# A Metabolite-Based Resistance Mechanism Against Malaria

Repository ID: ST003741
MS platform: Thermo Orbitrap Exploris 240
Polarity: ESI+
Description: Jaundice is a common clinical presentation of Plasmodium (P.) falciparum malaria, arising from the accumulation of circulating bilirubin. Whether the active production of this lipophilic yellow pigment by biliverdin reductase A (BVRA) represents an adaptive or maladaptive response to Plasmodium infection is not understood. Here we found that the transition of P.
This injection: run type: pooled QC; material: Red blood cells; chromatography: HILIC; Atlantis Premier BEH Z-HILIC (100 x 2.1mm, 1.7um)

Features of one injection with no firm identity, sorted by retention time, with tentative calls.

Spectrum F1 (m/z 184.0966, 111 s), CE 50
55.0181 37 C3H3O+
124.0760 100 C7H10NO+
180.8971 34
184.0954 60 C9H14NO3+ precursor
What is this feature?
C9H14NO3+; most likely C9H13NO3 as [M+H]+. No structure assigned.
Structure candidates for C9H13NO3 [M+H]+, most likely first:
- (3-oxo-8-azabicyclo[3.2.1]octan-6-yl) acetate, CC(=O)OC1CC2CC(=O)CC1N2: 14%
- methyl (2S)-1-prop-2-enoylpyrrolidine-2-carboxylate, C=CC(=O)N1CCCC1C(=O)OC: 6%
- other: 80%

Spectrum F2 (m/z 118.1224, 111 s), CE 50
55.0544 10 C4H7+
58.0653 24 C3H8N+
59.0730 28
72.0808 55 C4H10N+
86.0964 100 C5H12N+
118.1224 74 C6H16NO+ precursor
Best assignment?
C6H16NO+; most likely C6H15NO as [M+H]+. No structure assigned. The spectrum may be mixed.

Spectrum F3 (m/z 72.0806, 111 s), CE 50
44.0495 24 C2H6N+
49.6873 22
72.0806 100 C4H10N+ precursor
Identity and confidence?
C4H10N+; most likely C4H9N as [M+H]+. No structure assigned. A better scan would help confirm this.
Structure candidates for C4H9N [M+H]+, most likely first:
- Pyrrolidine, C1CCNC1: 35%
- other: 65%
